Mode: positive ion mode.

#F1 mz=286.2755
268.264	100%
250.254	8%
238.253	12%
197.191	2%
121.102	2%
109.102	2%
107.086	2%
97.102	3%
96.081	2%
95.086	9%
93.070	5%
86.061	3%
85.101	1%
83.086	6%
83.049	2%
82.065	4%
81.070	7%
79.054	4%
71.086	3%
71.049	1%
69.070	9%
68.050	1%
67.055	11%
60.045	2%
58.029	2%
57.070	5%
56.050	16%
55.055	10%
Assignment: Ion C17H36NO2+, likely [M+H]+ of C17H35NO2; structure open. Likely class: Organooxygen compounds. RT 6.6 min.
Peak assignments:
55.055 C4H7+
56.050 C3H6N+
57.070 C4H9+
67.055 C5H7+
69.070 C5H9+
79.054 C6H7+
81.070 C6H9+
82.065 C5H8N+
83.086 C6H11+
93.070 C7H9+ (loss of C10H27NO2)
95.086 C7H11+ (loss of C10H25NO2)
238.253 C16H32N+ (loss of CH4O2)
250.254 C17H32N+ (loss of 2 H2O)
268.264 C17H34NO+ (loss of H2O)

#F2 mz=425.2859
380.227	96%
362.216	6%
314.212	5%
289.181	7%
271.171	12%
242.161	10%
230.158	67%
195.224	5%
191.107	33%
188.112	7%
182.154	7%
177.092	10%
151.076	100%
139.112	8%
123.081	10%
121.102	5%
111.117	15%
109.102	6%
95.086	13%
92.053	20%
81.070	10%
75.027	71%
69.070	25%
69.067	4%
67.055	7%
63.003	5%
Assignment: Tentative formulas, best first: C23H41N2O3S+, score 0.20. Losses from the precursor: C2H7N to 380.227. Low-mass fragments fit 121.102 C9H13+, 111.117 C8H15+, 109.102 C8H13+, 95.086 C7H11+, 81.070 C6H9+, 69.070 C5H9+, 67.055 C5H7+. RT 6.6 min.

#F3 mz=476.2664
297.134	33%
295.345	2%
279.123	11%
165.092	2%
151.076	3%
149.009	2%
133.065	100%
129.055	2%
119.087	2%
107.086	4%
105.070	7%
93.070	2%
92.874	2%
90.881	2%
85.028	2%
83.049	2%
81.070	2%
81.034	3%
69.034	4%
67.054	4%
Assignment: Best ion formula, uncertain: C26H38NO7+. A better scan would help confirm this. RT 6.6 min.
Peak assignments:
105.070 C8H9+
107.086 C8H11+
133.065 C9H9O+
279.123 C15H19O5+ (loss of C11H19NO2)
297.134 C15H21O6+ (loss of C11H17NO)

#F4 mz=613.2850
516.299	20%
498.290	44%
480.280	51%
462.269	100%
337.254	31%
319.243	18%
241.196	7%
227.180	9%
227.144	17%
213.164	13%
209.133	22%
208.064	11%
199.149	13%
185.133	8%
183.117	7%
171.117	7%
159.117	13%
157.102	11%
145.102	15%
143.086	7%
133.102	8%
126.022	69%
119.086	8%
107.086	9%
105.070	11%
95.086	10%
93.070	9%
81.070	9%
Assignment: Tentatively 3-Sulfocholyltaurine, CC(CCC(=O)NCCS(=O)(=O)O)C1CCC2C3C(O)CC4CC(OS(=O)(=O)O)CCC4(C)C3CC(O)C12C or a related isomer (C26H45NO10S2, [M+NH4]+). Likely class: Steroids and steroid derivatives. RT 6.6 min.
Peak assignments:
81.070 C6H9+
93.070 C7H9+
95.086 C7H11+
105.070 C8H9+
107.086 C8H11+
119.086 C9H11+
126.022 C2H8NO3S+
133.102 C10H13+
143.086 C11H11+
145.102 C11H13+
157.102 C12H13+
159.117 C12H15+
171.117 C13H15+
183.117 C14H15+
185.133 C14H17+
199.149 C15H19+
208.064 C7H14NO4S+
213.164 C16H21+
227.144 C16H19O+
227.180 C17H23+
241.196 C18H25+
498.290 C23H48NO6S2+ (loss of C3HNO4)
516.299 C26H46NO7S+ (loss of H3NO3S)
Chance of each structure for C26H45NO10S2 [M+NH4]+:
3-Sulfocholyltaurine, CC(CCC(=O)NCCS(=O)(=O)O)C1CCC2C3C(O)CC4CC(OS(=O)(=O)O)CCC4(C)C3CC(O)C12C (0.26)
CC(CCC(=O)NCCS(=O)(=O)O)C1CCC2C3C(OS(=O)(=O)O)CC4CC(O)CCC4(C)C3CC(O)C12C (0.16)
not listed (0.58)

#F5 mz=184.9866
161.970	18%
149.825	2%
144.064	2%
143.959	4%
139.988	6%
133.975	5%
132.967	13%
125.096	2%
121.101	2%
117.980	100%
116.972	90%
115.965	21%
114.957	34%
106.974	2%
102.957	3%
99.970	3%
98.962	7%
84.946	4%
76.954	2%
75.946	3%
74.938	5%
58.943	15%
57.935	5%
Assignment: Likely inorganic or metal-containing ion. RT 6.6 min.

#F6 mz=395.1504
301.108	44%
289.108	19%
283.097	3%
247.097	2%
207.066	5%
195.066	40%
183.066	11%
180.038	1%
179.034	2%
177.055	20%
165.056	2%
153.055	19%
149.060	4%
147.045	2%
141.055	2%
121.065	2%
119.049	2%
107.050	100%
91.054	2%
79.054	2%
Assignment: Tentatively COc1cc(O)c(Cc2ccccc2O)c(O)c1C(=O)CCc1ccc(O)cc1 (C23H22O6, [M+H]+). Likely class: Diarylheptanoids. RT 6.6 min.
Peak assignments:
107.050 C7H7O+
149.060 C9H9O2+
153.055 C8H9O3+
177.055 C10H9O3+
183.066 C9H11O4+
195.066 C10H11O4+
207.066 C11H11O4+ (loss of C12H12O2)
289.108 C16H17O5+ (loss of C7H6O)
301.108 C17H17O5+ (loss of C6H6O)
Chance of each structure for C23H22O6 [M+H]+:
COc1cc(O)c(Cc2ccccc2O)c(O)c1C(=O)CCc1ccc(O)cc1 (0.60)
not listed (0.40)

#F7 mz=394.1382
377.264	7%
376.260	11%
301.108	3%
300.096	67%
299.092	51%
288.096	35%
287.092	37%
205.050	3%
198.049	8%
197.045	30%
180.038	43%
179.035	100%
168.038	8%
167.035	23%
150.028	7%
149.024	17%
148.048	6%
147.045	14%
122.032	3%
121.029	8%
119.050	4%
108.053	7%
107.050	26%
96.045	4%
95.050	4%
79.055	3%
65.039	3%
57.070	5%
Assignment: Ion C23H21O6+, likely [M+H]+ of C23H20O6; structure open. What was isolated is the M+1 isotope of that ion. RT 6.6 min.

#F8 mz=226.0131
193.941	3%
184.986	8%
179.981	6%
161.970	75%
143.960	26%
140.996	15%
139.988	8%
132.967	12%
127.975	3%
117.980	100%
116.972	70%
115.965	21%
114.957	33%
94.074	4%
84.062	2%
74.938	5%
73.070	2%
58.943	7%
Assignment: Likely inorganic or metal-containing ion. RT 6.6 min.

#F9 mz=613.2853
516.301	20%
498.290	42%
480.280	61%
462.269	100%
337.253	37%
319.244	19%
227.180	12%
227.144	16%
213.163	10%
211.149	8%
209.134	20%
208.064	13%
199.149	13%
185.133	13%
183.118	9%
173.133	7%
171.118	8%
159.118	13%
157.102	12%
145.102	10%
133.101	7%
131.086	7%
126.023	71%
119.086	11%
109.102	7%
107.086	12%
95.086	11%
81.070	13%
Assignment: Tentatively 3-Sulfocholyltaurine, CC(CCC(=O)NCCS(=O)(=O)O)C1CCC2C3C(O)CC4CC(OS(=O)(=O)O)CCC4(C)C3CC(O)C12C or a related isomer (C26H45NO10S2, [M+NH4]+). Likely class: Steroids and steroid derivatives. RT 6.7 min.
Peak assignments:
81.070 C6H9+
95.086 C7H11+
107.086 C8H11+
109.102 C8H13+
119.086 C9H11+
126.023 C2H8NO3S+
131.086 C10H11+
133.101 C10H13+
145.102 C11H13+
157.102 C12H13+
159.118 C12H15+
171.118 C13H15+
173.133 C13H17+
183.118 C14H15+
185.133 C14H17+
199.149 C15H19+
208.064 C7H14NO4S+
211.149 C16H19+
213.163 C16H21+
227.144 C16H19O+
227.180 C17H23+
498.290 C23H48NO6S2+ (loss of C3HNO4)
516.301 C26H46NO7S+ (loss of H3NO3S)
Chance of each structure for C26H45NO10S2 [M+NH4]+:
3-Sulfocholyltaurine, CC(CCC(=O)NCCS(=O)(=O)O)C1CCC2C3C(O)CC4CC(OS(=O)(=O)O)CCC4(C)C3CC(O)C12C (0.26)
CC(CCC(=O)NCCS(=O)(=O)O)C1CCC2C3C(OS(=O)(=O)O)CC4CC(O)CCC4(C)C3CC(O)C12C (0.16)
not listed (0.58)

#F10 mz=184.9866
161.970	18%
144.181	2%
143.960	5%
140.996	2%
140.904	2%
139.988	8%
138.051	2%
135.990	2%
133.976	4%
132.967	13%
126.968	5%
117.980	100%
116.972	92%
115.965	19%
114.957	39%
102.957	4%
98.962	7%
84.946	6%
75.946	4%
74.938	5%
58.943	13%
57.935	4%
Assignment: Likely inorganic or metal-containing ion. RT 6.7 min.

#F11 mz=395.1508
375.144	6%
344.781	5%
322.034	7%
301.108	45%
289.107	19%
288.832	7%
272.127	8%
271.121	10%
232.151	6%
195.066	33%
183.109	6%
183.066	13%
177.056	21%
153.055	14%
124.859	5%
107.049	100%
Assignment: Tentatively COc1cc(O)c(Cc2ccccc2O)c(O)c1C(=O)CCc1ccc(O)cc1 (C23H22O6, [M+H]+). Likely class: Diarylheptanoids. RT 6.7 min.
Peak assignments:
107.049 C7H7O+
153.055 C8H9O3+
177.056 C10H9O3+
183.066 C9H11O4+
195.066 C10H11O4+
289.107 C16H17O5+ (loss of C7H6O)
301.108 C17H17O5+ (loss of C6H6O)
Chance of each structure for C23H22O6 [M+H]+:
COc1cc(O)c(Cc2ccccc2O)c(O)c1C(=O)CCc1ccc(O)cc1 (0.58)
not listed (0.42)

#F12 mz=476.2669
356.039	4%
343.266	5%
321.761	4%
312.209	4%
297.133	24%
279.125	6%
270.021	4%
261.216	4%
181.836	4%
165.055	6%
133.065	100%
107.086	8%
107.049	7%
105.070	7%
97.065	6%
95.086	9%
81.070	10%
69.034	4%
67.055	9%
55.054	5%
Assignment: Best ion formula, uncertain: C26H38NO7+. A better scan would help confirm this. RT 6.7 min.
Peak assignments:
55.054 C4H7+
67.055 C5H7+
69.034 C4H5O+
81.070 C6H9+
95.086 C7H11+
97.065 C6H9O+
105.070 C8H9+
107.049 C7H7O+
107.086 C8H11+
133.065 C9H9O+
165.055 C9H9O3+
279.125 C15H19O5+ (loss of C11H19NO2)
297.133 C15H21O6+ (loss of C11H17NO)
343.266 C23H35O2+ (loss of C3H3NO5)

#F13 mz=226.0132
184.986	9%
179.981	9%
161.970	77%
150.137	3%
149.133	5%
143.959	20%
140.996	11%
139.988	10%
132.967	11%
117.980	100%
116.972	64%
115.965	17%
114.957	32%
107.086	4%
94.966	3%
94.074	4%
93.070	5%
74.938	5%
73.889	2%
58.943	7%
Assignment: Likely inorganic or metal-containing ion. RT 6.7 min.

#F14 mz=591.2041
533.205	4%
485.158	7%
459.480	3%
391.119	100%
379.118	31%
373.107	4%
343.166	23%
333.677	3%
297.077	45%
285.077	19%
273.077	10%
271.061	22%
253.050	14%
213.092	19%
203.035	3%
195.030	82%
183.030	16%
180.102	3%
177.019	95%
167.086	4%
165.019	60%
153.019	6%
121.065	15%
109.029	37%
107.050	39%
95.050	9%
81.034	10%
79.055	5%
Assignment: Ion C36H31O8+, likely [M+H]+ of C36H30O8; structure open. Likely class: Diarylheptanoids. A better scan would help confirm this. RT 6.7 min.
Peak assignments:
79.055 C6H7+
81.034 C5H5O+
95.050 C6H7O+
107.050 C7H7O+
109.029 C6H5O2+
121.065 C8H9O+
153.019 C7H5O4+
165.019 C8H5O4+
167.086 C13H11+
177.019 C9H5O4+
183.030 C8H7O5+
195.030 C9H7O5+
213.092 C14H13O2+
253.050 C15H9O4+
271.061 C15H11O5+
273.077 C15H13O5+
285.077 C16H13O5+
297.077 C17H13O5+
379.118 C22H19O6+
391.119 C23H19O6+
485.158 C29H25O7+ (loss of C7H6O)

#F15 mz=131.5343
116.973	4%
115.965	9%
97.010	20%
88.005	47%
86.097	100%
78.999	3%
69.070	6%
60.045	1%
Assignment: Unknown. RT 6.7 min.

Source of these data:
Source: Mus musculus
Instrument: Q Exactive
Title: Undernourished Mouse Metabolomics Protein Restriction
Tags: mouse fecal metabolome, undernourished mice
